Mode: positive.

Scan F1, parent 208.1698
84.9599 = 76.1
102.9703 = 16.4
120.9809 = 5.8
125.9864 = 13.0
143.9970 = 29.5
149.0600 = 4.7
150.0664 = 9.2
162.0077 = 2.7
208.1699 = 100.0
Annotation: Composition C13H22NO+; not identified further. This ion alone may not settle the call. Much of the strong signal is not assigned to this ion. Retention 218 s.

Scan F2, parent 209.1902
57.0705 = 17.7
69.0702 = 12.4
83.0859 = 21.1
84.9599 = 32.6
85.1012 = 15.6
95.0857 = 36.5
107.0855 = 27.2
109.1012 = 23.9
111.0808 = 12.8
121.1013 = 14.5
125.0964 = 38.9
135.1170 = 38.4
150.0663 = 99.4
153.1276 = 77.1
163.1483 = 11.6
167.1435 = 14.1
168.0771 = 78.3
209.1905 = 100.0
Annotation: Composition C14H25O+; not identified further. Retention 224 s.
Structure candidates for C14H26O2 [M+H-H2O]+, most likely first: 2,4,7,9-Tetramethyl-5-decyne-4,7-diol, CC(C)CC(C)(O)C#CC(C)(O)CC(C)C, p=0.29; other, p=0.71
Fragment ions: 57.0705: C4H9+; 69.0702: C5H9+; 83.0859: C6H11+; 85.1012: C6H13+; 95.0857: C7H11+; 107.0855: C8H11+; 109.1012: C8H13+; 111.0808: C7H11O+ loss of C7H14; 121.1013: C9H13+ loss of C5H12O; 125.0964: C8H13O+ loss of C6H12; 135.1170: C10H15+ loss of C4H10O; 153.1276: C10H17O+ loss of C4H8; 163.1483: C12H19+ loss of C2H6O; 167.1435: C11H19O+ loss of C3H6; 209.1905: C14H25O+ (precursor)

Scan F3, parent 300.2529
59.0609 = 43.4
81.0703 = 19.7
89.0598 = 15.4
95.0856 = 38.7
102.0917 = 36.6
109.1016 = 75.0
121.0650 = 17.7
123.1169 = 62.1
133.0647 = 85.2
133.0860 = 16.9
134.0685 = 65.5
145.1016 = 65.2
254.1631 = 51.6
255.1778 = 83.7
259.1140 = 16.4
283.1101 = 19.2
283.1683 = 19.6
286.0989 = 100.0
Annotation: Composition C17H34NO3+; not identified further. A better scan would help confirm this. Retention 219 s.

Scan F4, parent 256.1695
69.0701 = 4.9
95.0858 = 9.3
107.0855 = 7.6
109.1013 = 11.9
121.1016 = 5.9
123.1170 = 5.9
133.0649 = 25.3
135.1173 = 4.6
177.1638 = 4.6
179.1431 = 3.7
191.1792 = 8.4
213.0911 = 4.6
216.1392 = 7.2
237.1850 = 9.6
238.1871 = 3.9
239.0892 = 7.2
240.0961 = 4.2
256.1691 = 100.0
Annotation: Tentative composition C17H22NO+. Retention 218 s.
Fragment ions: 69.0701: C5H9+; 95.0858: C7H11+; 107.0855: C8H11+; 109.1013: C8H13+; 121.1016: C9H13+; 123.1170: C9H15+; 133.0649: C9H9O+; 135.1173: C10H15+; 179.1431: C12H19O+ loss of C5H3N; 216.1392: C14H18NO+ loss of C3H4; 256.1691: C17H22NO+ (precursor)

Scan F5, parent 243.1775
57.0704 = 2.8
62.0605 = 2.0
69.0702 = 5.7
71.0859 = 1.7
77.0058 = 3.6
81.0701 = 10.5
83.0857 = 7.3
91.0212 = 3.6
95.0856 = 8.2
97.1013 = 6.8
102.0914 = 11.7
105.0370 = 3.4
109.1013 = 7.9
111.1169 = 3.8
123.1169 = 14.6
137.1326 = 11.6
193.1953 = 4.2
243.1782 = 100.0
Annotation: Fragments with one fitting formula: 137.1326 C10H17+, 123.1169 C9H15+, 111.1169 C8H15+, 109.1013 C8H13+, 97.1013 C7H13+, 95.0856 C7H11+, 83.0857 C6H11+, 81.0701 C6H9+, 71.0859 C5H11+, 69.0702 C5H9+, 57.0704 C4H9+. Retention 227 s.

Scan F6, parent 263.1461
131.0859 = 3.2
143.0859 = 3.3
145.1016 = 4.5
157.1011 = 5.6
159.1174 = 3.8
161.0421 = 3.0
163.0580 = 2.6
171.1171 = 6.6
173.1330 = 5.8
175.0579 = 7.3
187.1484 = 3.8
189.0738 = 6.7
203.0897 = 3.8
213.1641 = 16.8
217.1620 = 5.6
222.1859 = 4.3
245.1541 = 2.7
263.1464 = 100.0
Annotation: Tentative composition C8H19N6O4+. This spectrum alone may not be enough to confirm it. Retention 222 s.

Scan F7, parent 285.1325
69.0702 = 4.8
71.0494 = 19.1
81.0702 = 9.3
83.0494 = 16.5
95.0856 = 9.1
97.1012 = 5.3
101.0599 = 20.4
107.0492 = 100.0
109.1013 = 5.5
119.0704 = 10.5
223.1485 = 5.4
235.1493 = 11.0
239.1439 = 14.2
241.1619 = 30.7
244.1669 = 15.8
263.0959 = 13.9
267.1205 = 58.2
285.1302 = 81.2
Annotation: Fragments with one fitting formula: 119.0704 C5H11O3+, 109.1013 C8H13+, 101.0599 C5H9O2+, 97.1012 C7H13+, 95.0856 C7H11+, 83.0494 C5H7O+, 81.0702 C6H9+, 71.0494 C4H7O+. Retention 221 s.

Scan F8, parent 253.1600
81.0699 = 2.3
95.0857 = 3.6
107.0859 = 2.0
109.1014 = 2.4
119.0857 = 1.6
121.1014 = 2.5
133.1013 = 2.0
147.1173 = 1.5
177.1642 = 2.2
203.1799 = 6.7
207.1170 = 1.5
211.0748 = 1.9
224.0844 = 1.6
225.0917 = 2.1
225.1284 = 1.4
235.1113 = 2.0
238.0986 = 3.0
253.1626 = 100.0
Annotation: Mass differences fit C2H4 to 225.1284. Fragments with one fitting formula: 147.1173 C11H15+, 133.1013 C10H13+, 121.1014 C9H13+, 119.0857 C9H11+, 109.1014 C8H13+, 107.0859 C8H11+, 95.0857 C7H11+, 81.0699 C6H9+. Retention 213 s.

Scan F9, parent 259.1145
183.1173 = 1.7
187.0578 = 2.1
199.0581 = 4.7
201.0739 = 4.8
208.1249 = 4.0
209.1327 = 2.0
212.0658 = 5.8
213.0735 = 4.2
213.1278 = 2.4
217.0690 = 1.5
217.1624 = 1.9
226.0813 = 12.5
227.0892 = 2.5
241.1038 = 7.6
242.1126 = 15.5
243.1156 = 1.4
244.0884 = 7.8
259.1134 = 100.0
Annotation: Tentative composition C14H20NaOS+. This ion alone may not settle the call. Retention 216 s.

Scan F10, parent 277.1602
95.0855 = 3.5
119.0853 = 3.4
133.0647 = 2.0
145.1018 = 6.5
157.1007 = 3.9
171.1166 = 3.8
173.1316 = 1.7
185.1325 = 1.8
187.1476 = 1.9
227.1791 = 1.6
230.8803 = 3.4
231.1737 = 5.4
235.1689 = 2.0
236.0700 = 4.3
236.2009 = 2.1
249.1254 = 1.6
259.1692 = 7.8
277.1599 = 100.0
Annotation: Tentative composition C15H26NaOS+. This ion alone may not settle the call. Retention 224 s.

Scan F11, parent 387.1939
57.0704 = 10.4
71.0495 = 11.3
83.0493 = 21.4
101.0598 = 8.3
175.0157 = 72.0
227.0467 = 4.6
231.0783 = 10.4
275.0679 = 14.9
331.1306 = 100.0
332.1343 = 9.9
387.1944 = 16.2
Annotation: Tentative composition C21H27N2O5+. Retention 227 s.
Fragment ions: 57.0704: C4H9+; 71.0495: C4H7O+; 83.0493: C5H7O+; 101.0598: C5H9O2+; 227.0467: C12H7N2O3+; 275.0679: C13H11N2O5+; 331.1306: C17H19N2O5+ loss of C4H8; 387.1944: C21H27N2O5+ (precursor)

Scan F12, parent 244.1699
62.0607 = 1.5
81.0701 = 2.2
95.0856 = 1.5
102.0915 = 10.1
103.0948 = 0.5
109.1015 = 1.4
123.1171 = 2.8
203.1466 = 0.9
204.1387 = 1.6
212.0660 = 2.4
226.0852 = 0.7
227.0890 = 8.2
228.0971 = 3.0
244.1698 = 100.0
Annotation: C16H22NO+; most likely C16H21NO as [M+H]+. No structure assigned. A better scan would help confirm this. Retention 213 s.
Fragment ions: 62.0607: C2H8NO+; 81.0701: C6H9+; 95.0856: C7H11+; 102.0915: C5H12NO+; 109.1015: C8H13+; 123.1171: C9H15+; 204.1387: C13H18NO+ loss of C3H4; 244.1698: C16H22NO+ (precursor)

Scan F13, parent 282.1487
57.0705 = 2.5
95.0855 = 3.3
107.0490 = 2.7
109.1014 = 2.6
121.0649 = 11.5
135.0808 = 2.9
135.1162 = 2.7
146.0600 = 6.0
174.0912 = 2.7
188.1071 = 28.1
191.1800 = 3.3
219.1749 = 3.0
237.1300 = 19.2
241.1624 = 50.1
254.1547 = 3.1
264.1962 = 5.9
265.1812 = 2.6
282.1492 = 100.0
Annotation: Tentative composition C18H20NO2+. Retention 214 s.

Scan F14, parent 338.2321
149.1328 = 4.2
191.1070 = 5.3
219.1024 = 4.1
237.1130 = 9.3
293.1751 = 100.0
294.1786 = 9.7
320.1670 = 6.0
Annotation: Tentative composition C19H32NO4+. A better scan would help confirm this. Retention 221 s.
Fragment ions: 149.1328: C11H17+; 191.1070: C12H15O2+; 237.1130: C13H17O4+; 293.1751: C17H25O4+ loss of C2H7N

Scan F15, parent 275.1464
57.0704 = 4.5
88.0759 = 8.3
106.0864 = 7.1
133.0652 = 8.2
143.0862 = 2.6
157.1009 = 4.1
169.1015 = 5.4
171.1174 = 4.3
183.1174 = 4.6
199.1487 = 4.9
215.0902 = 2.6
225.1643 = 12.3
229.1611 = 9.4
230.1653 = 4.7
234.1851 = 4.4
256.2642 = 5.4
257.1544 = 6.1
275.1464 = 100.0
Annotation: Fragments with one fitting formula: 171.1174 C13H15+, 169.1015 C13H13+, 157.1009 C12H13+, 143.0862 C11H11+, 106.0864 C4H12NO2+, 88.0759 C4H10NO+, 57.0704 C4H9+. Retention 227 s.

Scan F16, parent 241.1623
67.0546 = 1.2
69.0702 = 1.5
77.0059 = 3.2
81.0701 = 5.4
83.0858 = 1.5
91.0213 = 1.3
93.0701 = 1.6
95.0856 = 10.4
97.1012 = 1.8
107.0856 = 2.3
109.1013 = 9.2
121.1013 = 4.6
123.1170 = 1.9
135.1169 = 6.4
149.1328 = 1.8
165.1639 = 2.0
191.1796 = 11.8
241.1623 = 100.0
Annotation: C14H25OS+; most likely C14H24OS as [M+H]+. No structure assigned. Retention 217 s.
Fragment ions: 67.0546: C5H7+; 69.0702: C5H9+; 77.0059: C2H5OS+; 81.0701: C6H9+; 83.0858: C6H11+; 91.0213: C3H7OS+; 93.0701: C7H9+; 95.0856: C7H11+; 97.1012: C7H13+; 107.0856: C8H11+; 109.1013: C8H13+; 121.1013: C9H13+; 123.1170: C9H15+; 135.1169: C10H15+; 149.1328: C11H17+ loss of C3H8OS; 165.1639: C12H21+ loss of C2H4OS; 191.1796: C14H23+ loss of H2OS; 241.1623: C14H25OS+ (precursor)

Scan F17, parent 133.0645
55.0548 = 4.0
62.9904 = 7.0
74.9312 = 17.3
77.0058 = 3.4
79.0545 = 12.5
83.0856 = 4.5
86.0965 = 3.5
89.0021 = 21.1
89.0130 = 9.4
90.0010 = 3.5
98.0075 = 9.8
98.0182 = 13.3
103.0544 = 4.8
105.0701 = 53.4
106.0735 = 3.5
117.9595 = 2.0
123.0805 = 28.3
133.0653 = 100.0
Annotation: C9H9O+; most likely C9H10O2 as [M+H-H2O]+. No structure assigned. Likely class: Benzene and substituted derivatives. A better scan would help confirm this. Retention 219 s.
Structure candidates for C9H10O2 [M+H-H2O]+, most likely first: 3,5-dimethylbenzoic acid, Cc1cc(C)cc(C(=O)O)c1, p=0.40; 3,4-Dimethylbenzoic acid, Cc1ccc(C(=O)O)cc1C, p=0.04; other, p=0.56
Fragment ions: 79.0545: C6H7+ loss of C3H2O; 103.0544: C8H7+ loss of CH2O; 105.0701: C8H9+ loss of CO; 133.0653: C9H9O+ (precursor)

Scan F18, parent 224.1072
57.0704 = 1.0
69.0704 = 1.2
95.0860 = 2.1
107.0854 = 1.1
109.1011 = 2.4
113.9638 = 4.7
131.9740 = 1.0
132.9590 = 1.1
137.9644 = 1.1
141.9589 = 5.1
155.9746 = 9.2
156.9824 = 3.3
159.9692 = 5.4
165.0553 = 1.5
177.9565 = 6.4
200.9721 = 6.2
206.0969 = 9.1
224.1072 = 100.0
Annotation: Tentative composition C15H14NO+. This ion alone may not settle the call. Retention 224 s.

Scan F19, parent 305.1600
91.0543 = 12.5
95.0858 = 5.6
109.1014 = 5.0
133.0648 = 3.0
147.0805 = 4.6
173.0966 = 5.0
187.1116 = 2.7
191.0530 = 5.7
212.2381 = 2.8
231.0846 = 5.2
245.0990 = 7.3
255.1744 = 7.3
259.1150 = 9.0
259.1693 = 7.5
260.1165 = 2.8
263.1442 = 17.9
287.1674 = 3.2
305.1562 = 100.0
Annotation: Fragments with one fitting formula: 109.1014 C8H13+, 95.0858 C7H11+, 91.0543 C7H7+. Often a marker: 91.0543 (benzyl or tropylium); isomers are possible. Retention 218 s.

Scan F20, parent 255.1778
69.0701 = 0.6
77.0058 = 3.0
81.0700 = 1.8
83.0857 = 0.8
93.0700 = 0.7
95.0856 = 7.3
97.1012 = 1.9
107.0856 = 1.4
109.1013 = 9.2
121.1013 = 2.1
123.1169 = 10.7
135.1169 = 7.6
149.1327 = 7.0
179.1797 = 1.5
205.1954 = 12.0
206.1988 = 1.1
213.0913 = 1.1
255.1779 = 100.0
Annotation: Tentative composition C15H27OS+. Retention 222 s.
Fragment ions: 69.0701: C5H9+; 77.0058: C2H5OS+; 81.0700: C6H9+; 83.0857: C6H11+; 93.0700: C7H9+; 95.0856: C7H11+; 97.1012: C7H13+; 107.0856: C8H11+; 109.1013: C8H13+; 121.1013: C9H13+; 123.1169: C9H15+; 135.1169: C10H15+; 149.1327: C11H17+; 179.1797: C13H23+ loss of C2H4OS; 205.1954: C15H25+ loss of H2OS; 255.1779: C15H27OS+ (precursor)

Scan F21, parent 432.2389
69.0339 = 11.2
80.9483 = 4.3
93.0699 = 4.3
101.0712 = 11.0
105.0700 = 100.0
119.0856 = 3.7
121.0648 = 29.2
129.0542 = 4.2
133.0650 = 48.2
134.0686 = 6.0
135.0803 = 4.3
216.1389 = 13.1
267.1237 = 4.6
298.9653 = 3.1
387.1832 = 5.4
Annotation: C24H34NO6+; most likely C24H30O6 as [M+NH4]+. No structure assigned. Retention 214 s.
Structure candidates for C24H30O6 [M+NH4]+, most likely first: Dimethyldibenzylidene sorbitol, Cc1ccc(C2OC3COC(c4ccc(C)c(C)c4)OC3C(C(O)CO)O2)cc1C, p=0.10; Cc1ccc(C2OC3COC(c4ccc(C(C)C)cc4)OC3C(C(O)CO)O2)cc1 (in silico), p=0.08; Cc1ccc(C2OC3COC(c4ccc(C)cc4C)OC3C(C(O)CO)O2)c(C)c1, p=0.05; CCc1ccc(C2OC3COC(c4ccc(CC)cc4)OC3C(C(O)CO)O2)cc1, p=0.04; other, p=0.73
Fragment ions: 69.0339: C4H5O+; 93.0699: C7H9+; 105.0700: C8H9+; 121.0648: C8H9O+; 129.0542: C6H9O3+; 133.0650: C9H9O+; 135.0803: C9H11O+; 216.1389: C14H18NO+; 267.1237: C14H19O5+

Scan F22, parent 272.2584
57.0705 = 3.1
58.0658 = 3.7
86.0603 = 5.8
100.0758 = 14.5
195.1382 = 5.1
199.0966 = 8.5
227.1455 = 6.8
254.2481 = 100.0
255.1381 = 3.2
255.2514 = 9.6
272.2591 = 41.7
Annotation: C16H34NO2+; most likely C16H33NO2 as [M+H]+. No structure assigned. Retention 216 s.
Structure candidates for C16H33NO2 [M+H]+, most likely first: CCCCCCCCCCCCN1CCOC(O)C1 (in silico), p=0.11; other, p=0.89
Fragment ions: 86.0603: C4H8NO+; 100.0758: C5H10NO+; 254.2481: C16H32NO+ loss of H2O; 272.2591: C16H34NO2+ (precursor)

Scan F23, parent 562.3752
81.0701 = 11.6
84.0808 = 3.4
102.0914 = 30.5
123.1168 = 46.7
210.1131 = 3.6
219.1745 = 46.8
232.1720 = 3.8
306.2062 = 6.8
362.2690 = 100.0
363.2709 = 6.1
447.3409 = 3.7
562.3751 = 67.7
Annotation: Tentative composition C32H52NO7+. Retention 223 s.
Structure candidates for C32H51NO7 [M+H]+, most likely first: CC(C)(C)c1cc(CCC(=O)OCCN2C(C)(C)CC(OC(=O)CCC(=O)O)CC2(C)C)cc(C(C)(C)C)c1O (in silico), p=0.19; other, p=0.81
Fragment ions: 81.0701: C6H9+; 102.0914: C5H12NO+; 123.1168: C9H15+; 219.1745: C15H23O+; 306.2062: C18H28NO3+; 362.2690: C22H36NO3+; 562.3751: C32H52NO7+ (precursor)

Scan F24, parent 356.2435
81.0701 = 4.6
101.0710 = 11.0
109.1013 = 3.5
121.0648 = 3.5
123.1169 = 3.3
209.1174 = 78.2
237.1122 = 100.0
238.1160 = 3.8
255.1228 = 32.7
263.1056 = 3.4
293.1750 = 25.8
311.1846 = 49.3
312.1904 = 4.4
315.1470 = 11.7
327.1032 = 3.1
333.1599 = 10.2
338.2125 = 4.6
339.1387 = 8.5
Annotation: C19H34NO5+; most likely C19H30O5 as [M+NH4]+. No structure assigned. Retention 218 s.
Fragment ions: 81.0701: C6H9+; 209.1174: C12H17O3+; 255.1228: C13H19O5+; 293.1750: C17H25O4+ loss of C2H9NO; 311.1846: C17H27O5+ loss of C2H7N

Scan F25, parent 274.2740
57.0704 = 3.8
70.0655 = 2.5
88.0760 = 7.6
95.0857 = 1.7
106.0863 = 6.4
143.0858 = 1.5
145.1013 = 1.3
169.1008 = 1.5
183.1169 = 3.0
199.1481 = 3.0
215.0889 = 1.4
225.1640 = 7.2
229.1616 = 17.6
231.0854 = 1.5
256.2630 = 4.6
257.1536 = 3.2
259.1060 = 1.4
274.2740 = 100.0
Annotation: Composition C16H36NO2+; not identified further. Retention 226 s.

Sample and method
Source given for the study: environmental samples
MS platform: Q Exactive
Preparation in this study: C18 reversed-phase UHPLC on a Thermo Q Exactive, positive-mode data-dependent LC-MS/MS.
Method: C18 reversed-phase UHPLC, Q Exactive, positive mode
Project: EMP 500 Metabolomics
Tags: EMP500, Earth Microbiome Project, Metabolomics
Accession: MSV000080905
